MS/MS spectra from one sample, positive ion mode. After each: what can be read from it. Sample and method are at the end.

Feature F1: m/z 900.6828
83.1080	9
86.1120	17
97.1170	4
147.0140	16
183.9950	39
649.5220	3
695.6480	10	C51H83+
717.4941	22
717.8130	31
841.6300	100	C49H89NNaO6P+•
Best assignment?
Tentatively the lipid PC O-44:5 (C52H96NO7P, [M+Na]+). This ion alone may not settle the call. Confidence 0.70. RT 1938 s.

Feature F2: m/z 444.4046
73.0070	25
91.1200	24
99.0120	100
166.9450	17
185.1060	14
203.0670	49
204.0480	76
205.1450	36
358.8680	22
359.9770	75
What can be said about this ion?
Composition C26H54NO4+; not identified further. This scan alone may not settle the call. Some main peaks are unassigned, so the spectrum may be mixed. RT 1932 s.

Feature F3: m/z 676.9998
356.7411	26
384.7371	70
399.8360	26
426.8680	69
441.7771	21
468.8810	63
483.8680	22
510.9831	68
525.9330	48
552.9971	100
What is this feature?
Likely inorganic or metal-containing ion. Confidence 0.65. RT 1933 s.

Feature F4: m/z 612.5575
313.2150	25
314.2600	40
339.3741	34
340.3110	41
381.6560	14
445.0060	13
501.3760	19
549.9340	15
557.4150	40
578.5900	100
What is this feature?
Best ion formula, uncertain: C37H74NO5+. This scan alone may not settle the call. Some main peaks are unassigned, so the spectrum may be mixed. RT 1932 s.

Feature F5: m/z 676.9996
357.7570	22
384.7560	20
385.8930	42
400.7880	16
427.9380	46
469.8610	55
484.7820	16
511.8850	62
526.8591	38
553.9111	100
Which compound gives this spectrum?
Likely inorganic or metal-containing ion. Confidence 0.65. RT 1934 s.

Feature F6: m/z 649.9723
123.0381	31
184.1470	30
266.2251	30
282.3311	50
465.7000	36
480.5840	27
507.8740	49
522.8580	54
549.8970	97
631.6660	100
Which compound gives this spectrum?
Likely inorganic or metal-containing ion. Confidence 0.65. RT 1933 s.

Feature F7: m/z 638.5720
121.0390	5
264.3030	35
265.2961	7
282.2891	6
339.3130	100
341.2740	7
602.4971	7
603.5601	52
620.5610	5	C39H74NO4+ loss of H2O
638.5630	18	C39H76NO5+ (precursor)
What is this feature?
Tentatively the lipid Cer 39:2;O4 (C39H75NO5, [M+H]+). Confidence 0.57. RT 1934 s.

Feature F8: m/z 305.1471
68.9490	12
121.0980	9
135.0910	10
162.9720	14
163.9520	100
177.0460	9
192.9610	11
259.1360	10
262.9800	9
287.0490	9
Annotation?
Best ion formula, uncertain: C14H22N2NaO4+. This ion alone may not settle the call. Some main peaks are unassigned, so the spectrum may be mixed. RT 1936 s.

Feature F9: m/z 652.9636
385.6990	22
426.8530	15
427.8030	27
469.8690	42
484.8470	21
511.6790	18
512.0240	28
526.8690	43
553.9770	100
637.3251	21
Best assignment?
Likely inorganic or metal-containing ion. Confidence 0.65. RT 1933 s.

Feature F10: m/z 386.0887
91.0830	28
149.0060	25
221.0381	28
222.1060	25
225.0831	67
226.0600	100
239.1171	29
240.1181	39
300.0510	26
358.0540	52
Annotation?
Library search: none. Ranked ion formulas (unconfirmed): C16H16F3N3O3P+ (61% of fragment height). RT 1938 s.

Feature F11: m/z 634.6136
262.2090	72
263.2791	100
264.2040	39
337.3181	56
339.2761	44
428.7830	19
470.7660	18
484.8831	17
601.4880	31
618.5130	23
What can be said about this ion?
Composition C41H80NO3+; not identified further. This scan alone may not settle the call. Some main peaks are unassigned, so the spectrum may be mixed. RT 1932 s.

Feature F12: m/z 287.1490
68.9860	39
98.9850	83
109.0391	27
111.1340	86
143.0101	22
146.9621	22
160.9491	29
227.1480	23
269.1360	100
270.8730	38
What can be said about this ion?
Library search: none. No formula scored well. RT 1938 s.

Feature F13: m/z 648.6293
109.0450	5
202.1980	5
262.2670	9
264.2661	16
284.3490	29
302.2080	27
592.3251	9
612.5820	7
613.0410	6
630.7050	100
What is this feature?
Best ion formula, uncertain: C42H82NO3+. Some main peaks are unassigned, so the spectrum may be mixed. RT 1934 s.

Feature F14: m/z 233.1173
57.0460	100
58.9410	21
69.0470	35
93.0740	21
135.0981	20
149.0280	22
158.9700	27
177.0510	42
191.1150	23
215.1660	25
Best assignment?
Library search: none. No formula scored well. RT 1938 s.

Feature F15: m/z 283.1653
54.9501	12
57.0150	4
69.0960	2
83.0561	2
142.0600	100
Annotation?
Best ion formula, uncertain: C14H23N2O4+. This scan alone may not settle the call. Some main peaks are unassigned, so the spectrum may be mixed. RT 1938 s.

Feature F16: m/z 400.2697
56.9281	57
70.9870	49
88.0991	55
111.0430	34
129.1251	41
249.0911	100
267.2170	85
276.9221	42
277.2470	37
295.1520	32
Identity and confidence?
Best ion formula, uncertain: C21H38NO6+. This scan alone may not settle the call. Some main peaks are unassigned, so the spectrum may be mixed. RT 1938 s.

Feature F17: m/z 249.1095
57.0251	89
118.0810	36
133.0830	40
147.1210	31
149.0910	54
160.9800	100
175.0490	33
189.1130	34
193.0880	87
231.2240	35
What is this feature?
Composition C12H18NaO4+; not identified further. This ion alone may not settle the call. Some main peaks are unassigned, so the spectrum may be mixed. RT 1937 s.

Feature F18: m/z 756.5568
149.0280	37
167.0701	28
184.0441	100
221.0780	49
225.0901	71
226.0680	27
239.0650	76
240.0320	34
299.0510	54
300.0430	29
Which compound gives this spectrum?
Best ion formula, uncertain: C42H79NO8P+. This scan alone may not settle the call. RT 1935 s.

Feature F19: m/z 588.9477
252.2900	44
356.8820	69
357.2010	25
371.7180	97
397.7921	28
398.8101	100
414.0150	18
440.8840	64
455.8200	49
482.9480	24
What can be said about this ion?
Likely inorganic or metal-containing ion. Confidence 0.65. RT 1935 s.

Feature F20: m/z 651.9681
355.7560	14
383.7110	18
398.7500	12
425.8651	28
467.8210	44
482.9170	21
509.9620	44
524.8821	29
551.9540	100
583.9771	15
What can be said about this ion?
Likely inorganic or metal-containing ion. Confidence 0.65. RT 1938 s.

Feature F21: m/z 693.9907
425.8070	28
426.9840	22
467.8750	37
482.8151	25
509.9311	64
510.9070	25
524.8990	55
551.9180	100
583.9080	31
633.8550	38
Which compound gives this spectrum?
Likely inorganic or metal-containing ion. Confidence 0.65. RT 1938 s.

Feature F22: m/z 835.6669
86.0790	10
125.0490	4
146.9580	4	C2N2O4P+
184.0621	100
185.0730	15
614.5990	3
653.7241	5
654.7010	77
777.5980	4
778.6671	58
Best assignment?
Likely formula C47H93N2O6P ([M+Na]+, ion C47H93N2NaO6P+). Likely class: Sphingolipids. This scan alone may not settle the call. Confidence 0.87. RT 1936 s.

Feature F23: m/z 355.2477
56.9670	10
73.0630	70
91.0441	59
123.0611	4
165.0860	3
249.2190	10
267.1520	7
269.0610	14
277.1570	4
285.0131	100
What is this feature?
Likely siloxane background ion. This scan alone may not settle the call. Confidence 0.93. RT 1934 s.

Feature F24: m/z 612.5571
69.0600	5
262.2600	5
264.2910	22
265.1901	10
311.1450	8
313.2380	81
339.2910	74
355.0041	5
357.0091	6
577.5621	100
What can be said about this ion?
Best ion formula, uncertain: C37H74NO5+. RT 1938 s.

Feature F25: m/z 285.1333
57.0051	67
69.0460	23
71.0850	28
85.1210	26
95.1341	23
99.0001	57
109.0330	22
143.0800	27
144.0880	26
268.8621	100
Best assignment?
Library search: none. No formula scored well. RT 1938 s.

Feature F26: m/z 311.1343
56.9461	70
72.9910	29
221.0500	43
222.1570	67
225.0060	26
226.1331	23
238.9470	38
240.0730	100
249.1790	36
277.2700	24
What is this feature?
Likely siloxane background ion. This scan alone may not settle the call. Confidence 0.93. RT 1934 s.

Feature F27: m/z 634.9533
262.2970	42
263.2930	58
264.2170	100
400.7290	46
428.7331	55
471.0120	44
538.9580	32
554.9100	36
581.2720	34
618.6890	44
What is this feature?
Likely inorganic or metal-containing ion. This scan alone may not settle the call. Confidence 0.78. RT 1936 s.

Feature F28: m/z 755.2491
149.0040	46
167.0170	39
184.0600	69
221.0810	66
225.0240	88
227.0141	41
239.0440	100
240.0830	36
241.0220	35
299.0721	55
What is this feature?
Likely siloxane background ion. This scan alone may not settle the call. Confidence 0.93. RT 1933 s.

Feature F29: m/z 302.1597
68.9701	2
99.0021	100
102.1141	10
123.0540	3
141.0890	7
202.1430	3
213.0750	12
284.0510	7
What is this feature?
Best ion formula, uncertain: C14H24NO6+. This scan alone may not settle the call. Some main peaks are unassigned, so the spectrum may be mixed. RT 1935 s.

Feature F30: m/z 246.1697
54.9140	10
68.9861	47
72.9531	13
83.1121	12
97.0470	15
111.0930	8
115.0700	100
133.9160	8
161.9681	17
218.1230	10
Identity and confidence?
Best ion formula, uncertain: C12H24NO4+. Some main peaks are unassigned, so the spectrum may be mixed. RT 1937 s.

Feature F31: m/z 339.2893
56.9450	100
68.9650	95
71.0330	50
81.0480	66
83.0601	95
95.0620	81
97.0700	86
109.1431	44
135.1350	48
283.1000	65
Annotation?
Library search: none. No formula scored well. RT 1935 s.

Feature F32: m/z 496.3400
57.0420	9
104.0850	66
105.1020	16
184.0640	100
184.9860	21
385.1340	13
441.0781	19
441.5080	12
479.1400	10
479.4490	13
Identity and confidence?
Best ion formula, uncertain: C24H51NO7P+. Some main peaks are unassigned, so the spectrum may be mixed. RT 1935 s.

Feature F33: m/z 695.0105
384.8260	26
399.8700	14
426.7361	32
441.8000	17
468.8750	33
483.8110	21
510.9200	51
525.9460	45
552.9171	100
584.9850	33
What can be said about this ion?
Likely inorganic or metal-containing ion. Confidence 0.65. RT 1933 s.

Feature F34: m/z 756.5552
149.0600	7	C9H9O2+
167.0470	6	C5H12O4P+
184.0361	100	C4H11NO5P+
185.0520	31
186.0891	12	C5H17NO4P+
221.0531	14
225.0930	17
239.0251	18
299.0570	12
570.6201	8
What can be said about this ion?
Tentatively the lipid PC 34:3 (C42H78NO8P, [M+H]+). This scan alone may not settle the call. Confidence 0.59. RT 1937 s.

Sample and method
Sample origin: Homo sapiens
Mass spectrometer: Orbitrap Eclipse
Method: MS/MS in quadrupole linear ion trap
Material: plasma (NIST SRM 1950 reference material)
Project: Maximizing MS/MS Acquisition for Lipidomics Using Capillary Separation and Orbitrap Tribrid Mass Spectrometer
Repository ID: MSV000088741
